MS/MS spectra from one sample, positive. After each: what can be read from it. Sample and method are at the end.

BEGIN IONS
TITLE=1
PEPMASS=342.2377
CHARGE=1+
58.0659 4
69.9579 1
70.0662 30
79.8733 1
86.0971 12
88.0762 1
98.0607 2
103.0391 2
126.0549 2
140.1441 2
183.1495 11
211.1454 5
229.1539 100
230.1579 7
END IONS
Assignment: Main product ions: 211.1454 C11H19N2O2+, 183.1495 C10H19N2O+, 86.0971 C5H12N+, 70.0662 C4H8N+. The ion is C17H32N3O4+. Observed at 8.3 min. CE 30.

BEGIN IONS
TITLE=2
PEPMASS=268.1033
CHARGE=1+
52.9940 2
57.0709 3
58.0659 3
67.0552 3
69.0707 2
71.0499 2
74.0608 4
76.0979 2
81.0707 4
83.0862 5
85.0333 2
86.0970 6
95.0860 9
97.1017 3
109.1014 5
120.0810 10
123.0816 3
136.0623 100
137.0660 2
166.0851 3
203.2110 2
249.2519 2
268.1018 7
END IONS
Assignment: Neutral losses: C5H8O4 to 136.0623. Peaks explained: 136.0623 C5H6N5+, 120.0810 C8H10N+, 95.0860 C7H11+, 83.0862 C6H11+. [M+H]+ of C10H13N5O4; probably Adenosine, Nc1ncnc2c1ncn2C1OC(CO)C(O)C1O or a near isomer. Class: Purine nucleosides. Estimated probability 0.78. Observed at 8.3 min. CE 30.
Candidates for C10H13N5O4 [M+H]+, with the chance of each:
  Adenosine, Nc1ncnc2c1ncn2C1OC(CO)C(O)C1O, p=39%
  none of these, p=61%

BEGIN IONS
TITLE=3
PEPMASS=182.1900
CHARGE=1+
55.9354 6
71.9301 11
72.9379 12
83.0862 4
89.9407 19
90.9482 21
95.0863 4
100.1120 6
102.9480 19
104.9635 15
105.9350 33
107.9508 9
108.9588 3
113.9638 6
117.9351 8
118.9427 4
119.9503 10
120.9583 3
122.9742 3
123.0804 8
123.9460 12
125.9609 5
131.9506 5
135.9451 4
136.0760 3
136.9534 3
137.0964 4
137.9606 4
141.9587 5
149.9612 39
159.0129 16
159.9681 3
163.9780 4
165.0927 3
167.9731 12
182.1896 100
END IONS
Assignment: Fragment formulas: 100.1120 C6H14N+, 95.0863 C7H11+, 83.0862 C6H11+. Ion formula probably C12H24N+. Some main peaks are unassigned, so the spectrum may be mixed. The spectrum may be mixed. Observed at 8.4 min. CE 30.

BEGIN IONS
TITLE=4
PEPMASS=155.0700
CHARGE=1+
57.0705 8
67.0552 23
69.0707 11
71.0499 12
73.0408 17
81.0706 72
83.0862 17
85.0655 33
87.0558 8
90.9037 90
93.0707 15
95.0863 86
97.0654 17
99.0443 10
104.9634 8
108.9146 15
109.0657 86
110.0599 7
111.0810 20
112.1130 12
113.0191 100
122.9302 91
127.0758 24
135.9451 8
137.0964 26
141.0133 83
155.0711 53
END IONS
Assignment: Neutral losses: CO to 127.0758, CO2 to 111.0810, CH2O2 to 109.0657, C2H2O3 to 81.0706. The ion is C8H11O3+. Observed at 8.7 min. CE 30.

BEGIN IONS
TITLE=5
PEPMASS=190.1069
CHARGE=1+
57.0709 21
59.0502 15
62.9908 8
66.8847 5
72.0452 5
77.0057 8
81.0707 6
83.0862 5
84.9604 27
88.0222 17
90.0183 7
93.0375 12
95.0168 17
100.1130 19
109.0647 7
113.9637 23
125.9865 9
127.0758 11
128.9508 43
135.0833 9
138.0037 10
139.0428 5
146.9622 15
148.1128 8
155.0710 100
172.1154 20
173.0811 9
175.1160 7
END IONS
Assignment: Neutral losses: H2O + NH3 to 155.0710. Ion C8H16NO4+, likely [M+NH4]+ of C8H12O4; structure open. Observed at 8.7 min. CE 30.

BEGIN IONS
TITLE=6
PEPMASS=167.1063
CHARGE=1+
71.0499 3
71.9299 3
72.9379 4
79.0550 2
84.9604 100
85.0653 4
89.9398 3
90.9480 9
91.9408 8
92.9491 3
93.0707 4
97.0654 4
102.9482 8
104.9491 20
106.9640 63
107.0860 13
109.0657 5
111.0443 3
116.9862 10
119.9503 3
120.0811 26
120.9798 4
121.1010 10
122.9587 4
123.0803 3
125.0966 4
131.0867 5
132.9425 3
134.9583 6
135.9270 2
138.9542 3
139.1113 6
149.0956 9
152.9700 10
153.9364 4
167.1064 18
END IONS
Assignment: Fragments with one fitting formula: 121.1010 C9H13+, 120.0811 C8H10N+, 107.0860 C8H11+. Possible markers: 120.0811 (phenylalanine immonium). No formula scored well. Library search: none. The spectrum may be mixed. Observed at 8.9 min. CE 30.

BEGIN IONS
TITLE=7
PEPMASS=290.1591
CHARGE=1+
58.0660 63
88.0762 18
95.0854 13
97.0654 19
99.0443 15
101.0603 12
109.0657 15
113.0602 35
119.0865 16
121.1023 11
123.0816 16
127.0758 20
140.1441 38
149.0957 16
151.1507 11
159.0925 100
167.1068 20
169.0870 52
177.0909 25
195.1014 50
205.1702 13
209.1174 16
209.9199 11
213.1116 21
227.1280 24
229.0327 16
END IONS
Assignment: Fragment formulas: 195.1014 C11H15O3+, 169.0870 C9H13O3+. The ion is C13H24NO6+. Estimated probability 0.99. Observed at 9.1 min. CE 30.

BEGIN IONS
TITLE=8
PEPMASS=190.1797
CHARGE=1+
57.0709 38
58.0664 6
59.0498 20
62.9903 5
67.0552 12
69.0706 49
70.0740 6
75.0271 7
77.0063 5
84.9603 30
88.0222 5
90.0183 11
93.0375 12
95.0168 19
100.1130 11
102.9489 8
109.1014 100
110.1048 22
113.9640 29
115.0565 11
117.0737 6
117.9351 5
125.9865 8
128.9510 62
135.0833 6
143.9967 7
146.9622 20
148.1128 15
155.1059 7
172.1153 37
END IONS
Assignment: Ion C10H24NO2+, likely [M+NH4]+ of C10H20O2; structure open. Some main peaks are unassigned, so the spectrum may be mixed. Observed at 9.1 min. CE 30.

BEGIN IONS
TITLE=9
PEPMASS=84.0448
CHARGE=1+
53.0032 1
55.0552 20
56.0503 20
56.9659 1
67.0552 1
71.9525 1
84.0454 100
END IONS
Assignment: Neutral losses: CO to 56.0503. Fragments with one fitting formula: 56.0503 C3H6N+. No formula scored well. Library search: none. Observed at 9.3 min. CE 30.

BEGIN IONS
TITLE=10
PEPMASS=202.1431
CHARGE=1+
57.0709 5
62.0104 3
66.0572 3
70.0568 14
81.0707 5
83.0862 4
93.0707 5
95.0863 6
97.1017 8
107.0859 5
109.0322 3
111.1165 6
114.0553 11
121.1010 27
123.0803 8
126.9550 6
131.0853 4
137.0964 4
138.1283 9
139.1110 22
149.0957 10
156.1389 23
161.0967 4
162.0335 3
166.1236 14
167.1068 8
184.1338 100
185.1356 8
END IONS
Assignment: Neutral losses: H2O to 184.1338, 2 H2O to 166.1236, CH2O2 to 156.1389. Fragment formulas: 184.1338 C10H18NO2+, 121.1010 C9H13+. [M+H]+ of C10H19NO3; best candidate, uncertain: 10-amino-10-oxodecanoic acid, NC(=O)CCCCCCCCC(=O)O. Class: Fatty Acyls. Estimated probability 0.59. Observed at 9.4 min. CE 30.
Candidates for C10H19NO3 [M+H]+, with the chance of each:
  10-amino-10-oxodecanoic acid, NC(=O)CCCCCCCCC(=O)O, p=59%
  8-amino-3,6-dimethyl-8-oxooctanoic acid, CC(CCC(C)CC(=O)O)CC(N)=O, p=8%
  none of these, p=33%

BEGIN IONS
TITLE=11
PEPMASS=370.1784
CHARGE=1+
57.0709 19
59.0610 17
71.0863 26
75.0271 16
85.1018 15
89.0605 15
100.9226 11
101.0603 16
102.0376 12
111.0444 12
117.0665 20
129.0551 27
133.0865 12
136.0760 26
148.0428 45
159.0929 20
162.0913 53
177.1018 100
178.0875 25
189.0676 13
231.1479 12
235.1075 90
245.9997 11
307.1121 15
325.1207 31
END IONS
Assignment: Fragments with one fitting formula: 159.0929 C10H11N2+, 136.0760 C8H10NO+, 129.0551 C6H9O3+, 117.0665 C4H9N2O2+, 101.0603 C5H9O2+, 89.0605 C4H9O2+, 71.0863 C5H11+, 59.0610 C2H7N2+. Possible markers: 159.0929 (tryptophan immonium), 136.0760 (tyrosine immonium). No formula scored well. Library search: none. Observed at 9.5 min. CE 30.

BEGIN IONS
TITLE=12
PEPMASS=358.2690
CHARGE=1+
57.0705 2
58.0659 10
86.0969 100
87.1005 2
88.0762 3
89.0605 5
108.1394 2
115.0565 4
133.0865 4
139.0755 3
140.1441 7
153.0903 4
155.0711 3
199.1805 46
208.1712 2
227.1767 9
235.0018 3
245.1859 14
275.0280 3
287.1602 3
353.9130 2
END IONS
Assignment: Ion C18H36N3O4+, likely [M+H]+ of C18H35N3O4; structure open. Estimated probability 0.95. Observed at 9.5 min. CE 30.
Candidates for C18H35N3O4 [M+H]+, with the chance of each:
  Leu-leu-leu, CC(C)CC(N)C(=O)NC(CC(C)C)C(=O)NC(CC(C)C)C(=O)O, p=15%
  Ile-Ile-Ile, CCC(C)C(N)C(=O)NC(C(=O)NC(C(=O)O)C(C)CC)C(C)CC, p=4%
  none of these, p=81%

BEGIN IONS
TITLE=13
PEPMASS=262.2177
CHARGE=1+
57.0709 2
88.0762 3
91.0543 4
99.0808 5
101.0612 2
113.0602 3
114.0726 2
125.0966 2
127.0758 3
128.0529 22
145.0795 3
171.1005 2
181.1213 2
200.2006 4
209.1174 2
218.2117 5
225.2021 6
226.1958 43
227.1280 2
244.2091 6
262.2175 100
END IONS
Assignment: Neutral losses: H2O to 244.2091. Fragments with one fitting formula: 99.0808 C6H11O+, 91.0543 C7H7+, 88.0762 C4H10NO+. No formula scored well. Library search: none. Observed at 9.6 min. CE 30.

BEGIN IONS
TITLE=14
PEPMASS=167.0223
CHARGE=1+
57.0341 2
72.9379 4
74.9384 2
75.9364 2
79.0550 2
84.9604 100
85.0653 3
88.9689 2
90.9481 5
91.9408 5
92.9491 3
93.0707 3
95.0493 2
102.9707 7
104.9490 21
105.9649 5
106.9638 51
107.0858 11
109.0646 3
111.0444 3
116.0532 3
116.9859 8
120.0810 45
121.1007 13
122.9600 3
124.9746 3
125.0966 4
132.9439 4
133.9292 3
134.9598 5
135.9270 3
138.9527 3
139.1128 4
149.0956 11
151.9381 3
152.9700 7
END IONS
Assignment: Reads as inorganic or metal-containing ion. Estimated probability 0.80. Observed at 9.7 min. CE 30.

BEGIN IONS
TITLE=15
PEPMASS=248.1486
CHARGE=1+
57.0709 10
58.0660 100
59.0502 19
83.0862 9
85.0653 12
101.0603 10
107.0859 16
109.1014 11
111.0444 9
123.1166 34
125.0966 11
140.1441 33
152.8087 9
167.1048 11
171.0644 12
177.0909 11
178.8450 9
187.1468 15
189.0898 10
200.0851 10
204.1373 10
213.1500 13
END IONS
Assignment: Ion formula probably C11H22NO5+. Estimated probability 0.79. Observed at 9.9 min. CE 30.

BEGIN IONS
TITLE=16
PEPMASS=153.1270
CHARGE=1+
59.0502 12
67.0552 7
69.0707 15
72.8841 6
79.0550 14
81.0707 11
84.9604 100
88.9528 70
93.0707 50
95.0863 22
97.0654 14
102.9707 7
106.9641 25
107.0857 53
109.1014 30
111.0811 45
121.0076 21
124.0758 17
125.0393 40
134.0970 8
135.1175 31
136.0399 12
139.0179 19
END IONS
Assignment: Neutral losses: H2O to 135.1175, C3H6 to 111.0811, C2H6O to 107.0857, C4H8 to 97.0654. Fragment formulas: 135.1175 C10H15+, 111.0811 C7H11O+, 109.1014 C8H13+, 107.0857 C8H11+, 95.0863 C7H11+, 93.0707 C7H9+. Ion C10H17O+, likely [M+H]+ of C10H16O; structure open. Observed at 9.9 min. CE 30.

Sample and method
Organism or sample type: Homo sapiens
Acquired on: Agilent 6545 QTOF
Material: breast cancer cells
Genotype: KDM2B knockdown (shKDM2B)
Extract: 80% methanol
Strain: MDA-MB-231
Run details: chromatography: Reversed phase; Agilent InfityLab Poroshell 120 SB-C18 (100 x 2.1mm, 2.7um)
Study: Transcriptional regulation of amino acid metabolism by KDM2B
